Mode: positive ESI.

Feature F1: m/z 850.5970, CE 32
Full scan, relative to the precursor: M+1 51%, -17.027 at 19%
60.081 : 4.7% C3H10N+
86.096 : 20.7% C5H12N+
125.000 : 12.1% C2H6O4P+
184.073 : 100.0% C5H15NO4P+
850.599 : 30.6% C48H85NO9P+ (precursor)
Annotation: A weak lead: PC 40:6;O, C48H84NO9P, [M+H]+. (p = 0.68). RT = 427 s

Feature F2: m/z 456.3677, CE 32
55.054 : 22.6% C4H7+
57.070 : 77.7% C4H9+
67.054 : 17.6% C5H7+
69.070 : 76.2% C5H9+
71.085 : 64.3% C5H11+
81.070 : 44.8% C6H9+
83.049 : 19.6% C5H7O+
83.085 : 64.2% C6H11+
85.101 : 40.4% C6H13+
95.049 : 20.5% C6H7O+
95.085 : 64.0% C7H11+
97.065 : 24.7% C6H9O+
97.101 : 58.7% C7H13+
109.065 : 30.2% C7H9O+
109.101 : 52.5% C8H13+
111.117 : 42.2% C8H15+
123.080 : 28.0%
123.117 : 27.6%
125.060 : 19.6% C7H9O2+
125.132 : 28.5% C9H17+
127.075 : 18.6% C7H11O2+
139.148 : 15.7% C10H19+
151.075 : 100.0% C9H11O2+
183.101 : 21.9% C10H15O3+
239.237 : 20.0% C16H31O+
333.314 : 29.8% C23H41O+
351.326 : 38.8% C23H43O2+
439.345 : 28.8%
Annotation: Ion formula probably C26H50NO5+. (p = 0.50) The spectrum may be mixed. RT = 428 s

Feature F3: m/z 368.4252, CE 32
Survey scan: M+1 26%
55.054 : 0.5% C4H7+
57.070 : 3.2% C4H9+
58.065 : 0.6% C3H8N+
60.081 : 9.5% C3H10N+
67.054 : 0.5%
69.070 : 1.1% C5H9+
71.085 : 2.0% C5H11+
81.070 : 1.1%
83.085 : 0.9% C6H11+
85.101 : 1.0% C6H13+
92.102 : 0.9%
92.109 : 0.5%
95.085 : 1.2%
97.101 : 0.6% C7H13+
109.101 : 1.1%
123.080 : 0.7%
123.116 : 0.5%
145.100 : 0.6%
322.311 : 1.2%
368.424 : 100.0% C25H54N+ (precursor)
Annotation: Likely docosyl(trimethyl)azanium, CCCCCCCCCCCCCCCCCCCCCC[N+](C)(C)C or a close isomer (C25H54N, [M]+). Likely class: Organonitrogen compounds. (p = 0.72). RT = 430 s.
Possible structures for C25H54N [M]+ (probability): docosyl(trimethyl)azanium, CCCCCCCCCCCCCCCCCCCCCC[N+](C)(C)C (0.72); something else (0.28)

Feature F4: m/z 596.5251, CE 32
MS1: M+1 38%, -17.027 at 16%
55.054 : 13.1% C4H7+
57.070 : 22.4% C4H9+
67.054 : 14.6% C5H7+
69.070 : 48.1% C5H9+
71.085 : 15.2% C5H11+
81.070 : 25.5% C6H9+
83.085 : 33.2% C6H11+
95.085 : 46.3% C7H11+
97.065 : 12.8% C6H9O+
97.101 : 23.4% C7H13+
107.085 : 18.0% C8H11+
109.065 : 12.0% C7H9O+
109.101 : 100.0% C8H13+
111.117 : 15.4% C8H15+
121.101 : 16.8%
123.080 : 17.8%
123.117 : 45.4%
127.112 : 17.8% C8H15O+
135.116 : 11.3% C10H15+
137.096 : 10.9% C9H13O+
137.132 : 17.1% C10H17+
149.132 : 11.4% C11H17+
151.148 : 18.3% C11H19+
515.480 : 10.6% C35H63O2+
533.491 : 14.9% C35H65O3+
543.477 : 35.7% C36H63O3+
561.488 : 50.3% C36H65O4+
579.499 : 45.9% C36H67O5+
Annotation: Ion formula probably C36H70NO5+. This spectrum alone may not be enough to confirm it. (p = 0.74). RT = 428 s

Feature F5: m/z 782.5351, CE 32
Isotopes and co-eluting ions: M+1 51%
60.081 : 4.0% C3H10N+
67.054 : 3.6%
69.070 : 5.2% C5H9+
81.070 : 5.5% C6H9+
83.085 : 4.3% C6H11+
86.096 : 21.2% C5H12N+
95.085 : 4.6% C7H11+
109.101 : 3.1%
119.085 : 3.3%
125.000 : 12.4% C2H6O4P+
147.117 : 5.4% C11H15+
149.096 : 3.1%
151.112 : 4.0%
184.073 : 100.0% C5H15NO4P+
303.232 : 10.2% C20H31O2+
359.258 : 14.3% C23H35O3+
641.514 : 44.4% C41H69O5+
642.517 : 4.9%
764.523 : 20.5% C43H75NO8P+
782.534 : 21.6% C43H77NO9P+ (precursor)
Annotation: Ion formula probably C43H77NO9P+. Likely class: Glycerophospholipids. A better scan would help confirm this. (p = 0.84). RT = 428 s

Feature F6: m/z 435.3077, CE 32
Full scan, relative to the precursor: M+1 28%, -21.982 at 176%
55.054 : 1.3% C4H7+
57.070 : 1.8% C4H9+
67.054 : 1.3% C5H7+
69.070 : 3.8% C5H9+
71.085 : 2.0% C5H11+
81.070 : 2.6% C6H9+
83.049 : 1.2% C5H7O+
83.085 : 2.8% C6H11+
93.070 : 1.1% C7H9+
95.049 : 1.2% C6H7O+
95.085 : 4.3% C7H11+
97.064 : 1.4% C6H9O+
97.101 : 2.1% C7H13+
105.070 : 1.0% C8H9+
107.085 : 1.2% C8H11+
109.065 : 1.2% C7H9O+
109.101 : 6.1% C8H13+
111.117 : 1.1% C8H15+
121.101 : 1.1%
123.080 : 1.4%
123.116 : 3.1%
135.080 : 1.6% C9H11O+
137.096 : 1.0% C9H13O+
137.132 : 1.3% C10H17+
151.148 : 1.9% C11H19+
161.095 : 2.9% C11H13O+
179.106 : 1.3% C11H15O2+
435.307 : 100.0% C24H44NaO5+ (precursor)
Annotation: Likely formula C24H44O5 ([M+Na]+, ion C24H44NaO5+). This ion alone may not settle the call. (p = 0.79). RT = 426 s

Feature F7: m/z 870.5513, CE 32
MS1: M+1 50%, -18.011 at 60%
86.096 : 20.6% C5H12N+
124.999 : 11.9% C2H6O4P+
184.073 : 100.0% C5H15NO4P+
852.554 : 4.2%
870.555 : 20.4% C46H81NO12P+ (precursor)
Annotation: Ion formula probably C46H81NO12P+. Likely class: Glycerophospholipids. (p = 0.76). RT = 429 s.
Possible structures (probability): CCCCCC(O)C=CC1C(=O)CC(O)C1CCCCCCC(=O)OC(COC(=O)CCCCCCCCc1oc(CCC)c(C)c1C)COP(=O)(O)OCC[N+](C)(C)C as [M+H]+ (0.15); CCCCCC(O)C=CC1C(=O)CC(O)C1CCCCCCC(=O)OCC(COP(=O)(O)OCC[N+](C)(C)C)OC(=O)CCCCCCCCc1oc(CCC)c(C)c1C as [M+H]+ (0.08); CCC=CCC(C=CC1C2CC(OO2)C1CC=CCCCC(=O)OC(COC(=O)CCCCCCCC=CCCCCCCCC)COP(=O)([O-])OCC[N+](C)(C)C)OO as [M+H]+ (0.03); something else (0.74)

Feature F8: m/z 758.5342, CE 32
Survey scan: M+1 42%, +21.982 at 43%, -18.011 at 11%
60.081 : 4.2% C3H10N+
86.096 : 20.1% C5H12N+
124.999 : 12.2% C2H6O4P+
184.073 : 100.0% C5H15NO4P+
740.523 : 23.3% C41H75NO8P+
Annotation: Ion formula probably C41H77NO9P+. (p = 0.68). RT = 428 s

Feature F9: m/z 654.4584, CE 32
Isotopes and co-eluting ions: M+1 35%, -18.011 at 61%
55.054 : 19.7% C4H7+
57.070 : 35.0% C4H9+
67.054 : 27.2% C5H7+
69.070 : 48.2% C5H9+
71.085 : 25.4% C5H11+
81.070 : 69.0% C6H9+
83.049 : 33.0% C5H7O+
83.085 : 30.2% C6H11+
93.070 : 16.7% C7H9+
95.049 : 45.8% C6H7O+
95.085 : 55.4% C7H11+
97.065 : 21.1% C6H9O+
97.101 : 18.4% C7H13+
99.044 : 17.8% C5H7O2+
99.080 : 20.7% C6H11O+
107.085 : 27.2% C8H11+
109.065 : 39.6% C7H9O+
109.101 : 100.0% C8H13+
111.044 : 20.0% C6H7O2+
121.101 : 21.5%
123.080 : 32.4%
123.116 : 47.9%
125.059 : 16.8% C7H9O2+
127.112 : 16.6% C8H15O+
135.080 : 32.6% C9H11O+
137.096 : 17.7% C9H13O+
151.075 : 16.9% C9H11O2+
163.111 : 15.4% C11H15O+
Annotation: Ion formula probably C36H64NO9+. (p = 0.53). RT = 428 s

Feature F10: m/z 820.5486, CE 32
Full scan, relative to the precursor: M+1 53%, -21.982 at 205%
60.081 : 4.8% C3H10N+
86.096 : 23.2% C5H12N+
125.000 : 12.9% C2H6O4P+
184.073 : 100.0% C5H15NO4P+
802.538 : 8.8% C46H77NO8P+
820.551 : 23.4% C46H79NO9P+ (precursor)
Annotation: Likely the lipid PC 38:7;O (C46H78NO9P, [M+H]+). (p = 0.87). RT = 426 s

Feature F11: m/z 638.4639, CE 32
57.070 : 39.8% C4H9+
67.054 : 23.2% C5H7+
69.070 : 27.2% C5H9+
71.085 : 16.7% C5H11+
81.070 : 44.0% C6H9+
83.049 : 20.3% C5H7O+
83.085 : 19.6% C6H11+
93.070 : 14.1% C7H9+
95.049 : 35.7% C6H7O+
95.085 : 35.6% C7H11+
99.080 : 16.9% C6H11O+
107.085 : 17.5% C8H11+
109.065 : 23.1% C7H9O+
109.101 : 90.7% C8H13+
121.101 : 17.9%
123.080 : 14.8%
123.116 : 19.0%
127.111 : 23.5% C8H15O+
137.096 : 15.9% C9H13O+
151.075 : 14.6% C9H11O2+
163.111 : 15.6% C11H15O+
223.051 : 35.2%
279.114 : 17.4%
453.122 : 14.4%
509.184 : 38.7%
565.248 : 16.9%
603.529 : 20.1%
621.312 : 100.0%
Annotation: Likely formula C36H60O8 ([M+NH4]+, ion C36H64NO8+). (p = 0.73) The spectrum may be mixed. RT = 427 s

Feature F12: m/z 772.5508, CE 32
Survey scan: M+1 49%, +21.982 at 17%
60.081 : 3.9%
86.096 : 18.2% C5H12N+
125.000 : 10.4% C2H6O4P+
184.073 : 100.0% C5H15NO4P+
613.483 : 4.7%
631.494 : 5.3% C39H67O6+
754.537 : 18.8% C42H77NO8P+
772.540 : 10.8% C42H79NO9P+ (precursor)
Annotation: Likely the lipid PC 34:3;O (C42H78NO9P, [M+H]+). (p = 0.85). RT = 426 s

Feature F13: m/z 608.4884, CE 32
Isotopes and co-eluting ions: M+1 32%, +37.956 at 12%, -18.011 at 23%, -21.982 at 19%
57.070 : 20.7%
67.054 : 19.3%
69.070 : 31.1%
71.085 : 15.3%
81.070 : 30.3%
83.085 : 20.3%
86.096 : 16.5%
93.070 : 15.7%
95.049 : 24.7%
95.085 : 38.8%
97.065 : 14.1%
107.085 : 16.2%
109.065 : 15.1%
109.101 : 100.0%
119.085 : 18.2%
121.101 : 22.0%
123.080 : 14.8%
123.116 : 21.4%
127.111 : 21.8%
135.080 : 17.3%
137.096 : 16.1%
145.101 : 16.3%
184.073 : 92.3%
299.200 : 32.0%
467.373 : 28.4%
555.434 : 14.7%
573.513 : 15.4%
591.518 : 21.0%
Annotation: By mass alone: 145.101 C11H13+, 119.085 C9H11+, 109.101 C8H13+, 107.085 C8H11+, 95.085 C7H11+, 93.070 C7H9+, 86.096 C5H12N+, 83.085 C6H11+, 81.070 C6H9+, 71.085 C5H11+, 69.070 C5H9+, 67.054 C5H7+, 57.070 C4H9+. No confident formula. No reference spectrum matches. RT = 426 s

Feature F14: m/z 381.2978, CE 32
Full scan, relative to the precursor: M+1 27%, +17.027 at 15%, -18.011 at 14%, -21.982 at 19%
57.070 : 3.9% C4H9+
67.054 : 2.2% C5H7+
69.070 : 4.1% C5H9+
71.085 : 3.1% C5H11+
81.070 : 3.3% C6H9+
83.049 : 2.6% C5H7O+
83.085 : 2.2% C6H11+
95.049 : 2.8% C6H7O+
95.085 : 5.6% C7H11+
97.065 : 4.2% C6H9O+
97.101 : 2.2% C7H13+
107.085 : 1.7% C8H11+
109.101 : 4.9% C8H13+
111.044 : 1.8% C6H7O2+
111.080 : 1.3% C7H11O+
113.060 : 1.3% C6H9O2+
121.101 : 1.7%
123.080 : 2.4%
123.116 : 3.2%
125.059 : 4.2% C7H9O2+
143.070 : 1.1% C7H11O3+
151.148 : 1.6% C11H19+
209.078 : 1.5%
239.237 : 2.4% C16H31O+
267.121 : 1.1%
363.282 : 1.5%
363.324 : 2.0%
381.296 : 100.0% C21H42NaO4+ (precursor)
Annotation: Ion formula probably C21H42NaO4+. This spectrum alone may not be enough to confirm it. (p = 0.55). RT = 427 s

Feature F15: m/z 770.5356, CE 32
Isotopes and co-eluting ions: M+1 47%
60.081 : 5.2% C3H10N+
86.096 : 20.5% C5H12N+
109.101 : 3.0%
124.999 : 12.9% C2H6O4P+
184.073 : 100.0% C5H15NO4P+
770.534 : 29.2% C42H77NO9P+ (precursor)
Annotation: A weak lead: PC 34:4;O, C42H76NO9P, [M+H]+. (p = 0.69). RT = 429 s

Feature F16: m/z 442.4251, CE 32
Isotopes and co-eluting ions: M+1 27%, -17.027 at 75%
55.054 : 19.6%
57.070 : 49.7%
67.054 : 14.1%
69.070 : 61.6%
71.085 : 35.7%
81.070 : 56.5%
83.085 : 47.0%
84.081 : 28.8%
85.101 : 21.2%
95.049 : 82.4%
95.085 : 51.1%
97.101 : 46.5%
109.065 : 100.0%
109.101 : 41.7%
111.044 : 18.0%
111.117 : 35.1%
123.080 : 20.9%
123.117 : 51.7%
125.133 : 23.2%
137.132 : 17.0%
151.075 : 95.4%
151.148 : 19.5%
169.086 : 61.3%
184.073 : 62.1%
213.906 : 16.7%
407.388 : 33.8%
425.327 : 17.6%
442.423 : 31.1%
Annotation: Precursor loses H2O + NH3 to 407.388. Tentative formulas, best first: C27H56NO3+ (94% of fragment height). If right, neutral C27H55NO3, [M+H]+. If C27H56NO3+: peaks explained: 407.388 C27H51O2+, 151.148 C11H19+, 137.132 C10H17+, 125.133 C9H17+, 111.117 C8H15+, 111.044 C6H7O2+, 109.101 C8H13+, 109.065 C7H9O+, 97.101 C7H13+, 95.085 C7H11+, 95.049 C6H7O+, 85.101 C6H13+, 84.081 C5H10N+, 83.085 C6H11+, 81.070 C6H9+, 71.085 C5H11+, 69.070 C5H9+, 67.054 C5H7+, 57.070 C4H9+, 55.054 C4H7+. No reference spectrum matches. RT = 426 s

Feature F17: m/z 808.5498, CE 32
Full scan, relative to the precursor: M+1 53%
60.081 : 4.0%
67.054 : 7.8% C5H7+
69.070 : 3.5%
81.070 : 9.3% C6H9+
86.096 : 20.4% C5H12N+
93.070 : 4.0%
95.085 : 7.0% C7H11+
107.085 : 3.8%
109.101 : 3.7%
119.085 : 3.8%
124.999 : 12.1% C2H6O4P+
133.101 : 4.2% C10H13+
175.148 : 6.3% C13H19+
179.143 : 4.0%
184.073 : 100.0% C5H15NO4P+
185.076 : 3.2%
289.216 : 3.3%
331.263 : 15.0% C22H35O2+
387.289 : 19.5% C25H39O3+
667.530 : 57.4% C43H71O5+
668.532 : 4.3%
790.539 : 22.8% C45H77NO8P+
808.553 : 28.3% C45H79NO9P+ (precursor)
Annotation: Ion formula probably C45H79NO9P+. Likely class: Glycerophospholipids. (p = 0.80). RT = 425 s

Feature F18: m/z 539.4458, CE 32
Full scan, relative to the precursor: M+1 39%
57.070 : 4.5% C4H9+
69.070 : 11.3% C5H9+
81.070 : 6.1% C6H9+
83.085 : 4.4% C6H11+
95.085 : 11.3% C7H11+
97.101 : 4.3% C7H13+
105.069 : 5.6% C8H9+
107.085 : 4.1% C8H11+
109.101 : 12.1% C8H13+
119.085 : 4.2% C9H11+
121.101 : 6.5%
123.117 : 7.8%
139.111 : 10.4% C9H15O+
143.085 : 5.8% C11H11+
145.101 : 30.9% C11H13+
151.148 : 3.5%
157.101 : 28.5% C12H13+
159.116 : 3.9%
161.095 : 4.3% C11H13O+
171.116 : 10.9% C13H15+
185.132 : 5.8% C14H17+
209.132 : 23.4% C16H17+
227.143 : 5.4% C16H19O+
265.195 : 15.0% C20H25+
283.205 : 100.0% C20H27O+
284.209 : 3.9%
523.468 : 4.3%
539.447 : 23.3% C36H59O3+ (precursor)
Annotation: Ion formula probably C36H59O3+. (p = 0.59). RT = 428 s

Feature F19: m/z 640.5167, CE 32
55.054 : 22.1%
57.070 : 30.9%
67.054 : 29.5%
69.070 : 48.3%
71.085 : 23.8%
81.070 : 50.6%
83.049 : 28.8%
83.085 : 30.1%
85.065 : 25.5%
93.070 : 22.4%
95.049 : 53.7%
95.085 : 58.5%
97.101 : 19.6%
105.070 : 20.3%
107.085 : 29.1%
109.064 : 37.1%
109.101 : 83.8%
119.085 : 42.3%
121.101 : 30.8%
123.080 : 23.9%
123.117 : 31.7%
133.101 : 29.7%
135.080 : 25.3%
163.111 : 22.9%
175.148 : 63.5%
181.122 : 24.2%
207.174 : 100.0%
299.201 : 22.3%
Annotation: By mass alone: 133.101 C10H13+, 119.085 C9H11+, 109.101 C8H13+, 107.085 C8H11+, 105.070 C8H9+, 97.101 C7H13+, 95.085 C7H11+, 93.070 C7H9+, 83.085 C6H11+, 81.070 C6H9+, 71.085 C5H11+, 69.070 C5H9+, 67.054 C5H7+, 57.070 C4H9+, 55.054 C4H7+. Tentative formulas, best first: C37H70NO7+ (100% of fragment height). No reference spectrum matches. The spectrum may be mixed. RT = 426 s

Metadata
Source: Mus musculus
MS platform: Thermo Q Exactive HF hybrid Orbitrap
Medium: standard chow diet
Material: liver
Project: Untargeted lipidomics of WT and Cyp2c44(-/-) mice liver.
